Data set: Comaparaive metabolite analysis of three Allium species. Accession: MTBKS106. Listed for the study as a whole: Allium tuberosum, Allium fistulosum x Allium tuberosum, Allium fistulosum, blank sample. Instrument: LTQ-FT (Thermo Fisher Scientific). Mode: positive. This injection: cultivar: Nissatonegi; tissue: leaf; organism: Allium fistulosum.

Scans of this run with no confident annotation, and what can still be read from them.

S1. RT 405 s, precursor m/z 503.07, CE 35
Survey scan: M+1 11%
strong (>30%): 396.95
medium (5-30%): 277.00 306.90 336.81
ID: Reads as inorganic or metal-containing ion. Confidence 0.65.

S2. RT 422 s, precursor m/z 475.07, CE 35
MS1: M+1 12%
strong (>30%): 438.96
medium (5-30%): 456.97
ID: Reads as inorganic or metal-containing ion. Confidence 0.65.

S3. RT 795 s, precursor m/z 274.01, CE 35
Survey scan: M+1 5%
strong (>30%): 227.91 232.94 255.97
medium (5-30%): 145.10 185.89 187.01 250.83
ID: Reads as inorganic or metal-containing ion. Confidence 0.65.

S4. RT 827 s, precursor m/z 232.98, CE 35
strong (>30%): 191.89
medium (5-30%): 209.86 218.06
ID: Reads as inorganic or metal-containing ion. Confidence 0.65.

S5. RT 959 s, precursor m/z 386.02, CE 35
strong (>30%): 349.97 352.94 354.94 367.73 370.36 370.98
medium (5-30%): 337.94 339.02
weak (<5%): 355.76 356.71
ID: Reads as inorganic or metal-containing ion. Confidence 0.65.

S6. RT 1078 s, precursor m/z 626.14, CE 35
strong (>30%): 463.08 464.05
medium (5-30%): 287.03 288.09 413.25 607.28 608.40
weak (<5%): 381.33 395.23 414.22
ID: Best ion formula, uncertain: C27H29O17+. What was isolated is the M+1 isotope of that ion.

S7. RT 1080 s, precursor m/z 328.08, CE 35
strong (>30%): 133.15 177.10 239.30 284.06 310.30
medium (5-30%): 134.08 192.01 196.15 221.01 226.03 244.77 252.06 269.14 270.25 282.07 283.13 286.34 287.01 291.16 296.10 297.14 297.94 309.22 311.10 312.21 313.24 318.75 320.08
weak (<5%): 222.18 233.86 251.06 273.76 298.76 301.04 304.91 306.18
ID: Reads as multiply charged ion. Another ion of the same compound would help confirm this. Confidence 0.90.

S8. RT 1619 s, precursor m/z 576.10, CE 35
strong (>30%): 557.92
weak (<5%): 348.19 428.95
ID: Reads as inorganic or metal-containing ion. Confidence 0.65.

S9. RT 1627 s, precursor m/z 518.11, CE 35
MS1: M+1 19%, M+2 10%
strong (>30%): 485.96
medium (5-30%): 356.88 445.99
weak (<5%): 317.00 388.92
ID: Reads as inorganic or metal-containing ion. Confidence 0.65.

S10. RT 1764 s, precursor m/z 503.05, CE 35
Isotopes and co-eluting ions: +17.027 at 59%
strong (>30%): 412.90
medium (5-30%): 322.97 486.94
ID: Reads as inorganic or metal-containing ion. Confidence 0.65.

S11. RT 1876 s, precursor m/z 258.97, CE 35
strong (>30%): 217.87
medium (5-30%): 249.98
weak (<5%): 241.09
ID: Reads as inorganic or metal-containing ion. Confidence 0.65.

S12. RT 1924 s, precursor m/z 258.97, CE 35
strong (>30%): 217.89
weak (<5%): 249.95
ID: Reads as inorganic or metal-containing ion. Confidence 0.65.

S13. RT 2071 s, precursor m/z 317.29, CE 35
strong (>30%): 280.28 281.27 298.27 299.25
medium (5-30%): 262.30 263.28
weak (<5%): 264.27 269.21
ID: Best ion formula, uncertain: C18H38NO3+. What was isolated is the M+1 isotope of that ion. Confidence 0.73.

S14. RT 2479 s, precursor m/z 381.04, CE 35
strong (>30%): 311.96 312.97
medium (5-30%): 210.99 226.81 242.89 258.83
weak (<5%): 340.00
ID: Reads as inorganic or metal-containing ion. Confidence 0.65. The spectrum may be mixed.

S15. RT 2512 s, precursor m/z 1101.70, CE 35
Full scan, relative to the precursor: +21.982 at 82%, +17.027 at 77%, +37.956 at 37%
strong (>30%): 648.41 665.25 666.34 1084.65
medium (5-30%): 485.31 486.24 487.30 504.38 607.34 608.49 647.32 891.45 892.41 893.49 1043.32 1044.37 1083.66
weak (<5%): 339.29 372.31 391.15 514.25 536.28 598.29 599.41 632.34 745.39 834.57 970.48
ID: Tentatively Aureobasidin A, CCC(C)C1NC(=O)C2CCCN2C(=O)C(Cc2ccccc2)N(C)C(=O)C(Cc2ccccc2)NC(=O)C(C(C)C)N(C)C(=O)C(C(C)CC)OC(=O)C(C(C)(C)O)N(C)C(=O)C(CC(C)C)NC(=O)C(C(C)C)N(C)C1=O or a related isomer (C60H92N8O11, [M+H]+). Confidence 0.56.
Chance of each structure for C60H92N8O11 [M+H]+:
- Aureobasidin A, CCC(C)C1NC(=O)C2CCCN2C(=O)C(Cc2ccccc2)N(C)C(=O)C(Cc2ccccc2)NC(=O)C(C(C)C)N(C)C(=O)C(C(C)CC)OC(=O)C(C(C)(C)O)N(C)C(=O)C(CC(C)C)NC(=O)C(C(C)C)N(C)C1=O (0.56)
- CCC(C)C1OC(=O)C(C(C)(C)O)N(C)C(=O)C(CC(C)C)NC(=O)C(C(C)C)N(C)C(=O)C(CC(C)C)NC(=O)C2CCCN2C(=O)C(Cc2ccccc2)N(C)C(=O)C(Cc2ccccc2)NC(=O)C(C(C)C)N(C)C1=O (0.03)
- none of these (0.41)
